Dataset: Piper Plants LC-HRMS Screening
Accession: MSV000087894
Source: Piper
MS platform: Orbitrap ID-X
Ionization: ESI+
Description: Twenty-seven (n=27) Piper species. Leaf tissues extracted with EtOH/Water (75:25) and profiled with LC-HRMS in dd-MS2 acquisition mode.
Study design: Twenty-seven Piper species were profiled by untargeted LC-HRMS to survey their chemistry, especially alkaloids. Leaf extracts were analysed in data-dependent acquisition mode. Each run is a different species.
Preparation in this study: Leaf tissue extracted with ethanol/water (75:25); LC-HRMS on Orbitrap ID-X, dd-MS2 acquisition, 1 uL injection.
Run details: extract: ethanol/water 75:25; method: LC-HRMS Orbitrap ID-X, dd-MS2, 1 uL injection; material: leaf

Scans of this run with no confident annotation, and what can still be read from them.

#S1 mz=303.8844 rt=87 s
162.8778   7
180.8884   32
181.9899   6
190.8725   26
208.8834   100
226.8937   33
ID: Likely inorganic or metal-containing ion. Estimated probability 0.80.

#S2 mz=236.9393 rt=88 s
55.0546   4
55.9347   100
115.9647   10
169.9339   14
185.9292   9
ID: Likely inorganic or metal-containing ion. Estimated probability 0.65.

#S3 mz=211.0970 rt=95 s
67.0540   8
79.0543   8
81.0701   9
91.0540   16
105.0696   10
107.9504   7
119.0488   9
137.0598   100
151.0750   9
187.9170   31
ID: C11H15O4+; most likely C11H14O4 as [M+H]+. No structure assigned. Estimated probability 0.82.
Peak formulas, by exact mass: m/z 67.0540 C5H7+; m/z 79.0543 C6H7+; m/z 81.0701 C6H9+; m/z 91.0540 C7H7+; m/z 105.0696 C8H9+; m/z 119.0488 C8H7O+ (C3H8O3 lost); m/z 137.0598 C8H9O2+ (C3H6O2 lost); m/z 151.0750 C9H11O2+ (C2H4O2 lost)
Possible structures for C11H14O4 [M+H]+ (probability): COC(=O)CCc1ccc(O)c(OC)c1: 29%; none of these: 71%

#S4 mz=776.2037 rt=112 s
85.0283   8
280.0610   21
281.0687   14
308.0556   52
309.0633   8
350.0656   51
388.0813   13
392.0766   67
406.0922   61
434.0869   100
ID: Ion formula probably C35H38NO19+. Estimated probability 0.66.
Peak formulas, by exact mass: m/z 85.0283 C4H5O2+; m/z 280.0610 C16H10NO4+; m/z 281.0687 C16H11NO4+•; m/z 308.0556 C17H10NO5+; m/z 350.0656 C19H12NO6+; m/z 388.0813 C22H14NO6+; m/z 392.0766 C21H14NO7+; m/z 406.0922 C22H16NO7+; m/z 434.0869 C23H16NO8+

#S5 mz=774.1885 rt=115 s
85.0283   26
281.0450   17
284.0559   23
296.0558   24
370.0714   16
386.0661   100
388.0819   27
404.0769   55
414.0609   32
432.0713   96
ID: Ion formula probably C35H36NO19+. Estimated probability 0.63.
Peak formulas, by exact mass: m/z 85.0283 C4H5O2+; m/z 281.0450 C16H9O5+; m/z 284.0559 C15H10NO5+; m/z 296.0558 C16H10NO5+; m/z 370.0714 C22H12NO5+; m/z 386.0661 C22H12NO6+; m/z 388.0819 C22H14NO6+; m/z 404.0769 C22H14NO7+; m/z 414.0609 C23H12NO7+; m/z 432.0713 C23H14NO8+

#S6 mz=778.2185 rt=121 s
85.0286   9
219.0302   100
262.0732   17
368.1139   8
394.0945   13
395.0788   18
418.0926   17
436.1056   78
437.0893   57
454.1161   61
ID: Ion formula probably C35H40NO19+. This ion alone may not settle the call. Estimated probability 0.68.
Peak formulas, by exact mass: m/z 85.0286 C4H5O2+; m/z 395.0788 C24H13NO5+•; m/z 418.0926 C23H16NO7+

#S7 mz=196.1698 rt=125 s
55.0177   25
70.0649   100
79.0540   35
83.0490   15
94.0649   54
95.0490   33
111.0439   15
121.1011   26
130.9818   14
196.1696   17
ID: C12H22NO+; most likely C12H21NO as [M+H]+. No structure assigned. Estimated probability 0.82.
Peak formulas, by exact mass: m/z 55.0177 C3H3O+; m/z 70.0649 C4H8N+; m/z 79.0540 C6H7+; m/z 83.0490 C5H7O+; m/z 94.0649 C6H8N+; m/z 95.0490 C6H7O+; m/z 121.1011 C9H13+ (C3H9NO lost); m/z 196.1696 C12H22NO+ (precursor)
Possible structures for C12H21NO [M+H]+ (probability): CCN1OC(C)(C)C2C=CC(C)CC21 (in silico): 5%; Calyxamine B, CC(=O)C=C1CC(C)(C)NC(C)(C)C1: 5%; none of these: 90%

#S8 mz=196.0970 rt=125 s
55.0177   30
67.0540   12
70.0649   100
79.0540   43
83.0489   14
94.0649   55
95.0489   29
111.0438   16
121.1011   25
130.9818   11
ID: C10H14NO3+; most likely C10H13NO3 as [M+H]+. No structure assigned. Estimated probability 0.88.
Peak formulas, by exact mass: m/z 55.0177 C3H3O+; m/z 67.0540 C5H7+; m/z 70.0649 C4H8N+; m/z 79.0540 C6H7+; m/z 83.0489 C5H7O+; m/z 94.0649 C6H8N+; m/z 95.0489 C6H7O+; m/z 111.0438 C6H7O2+ (C4H7NO lost); m/z 121.1011 C9H13+ (CHNO3 lost)
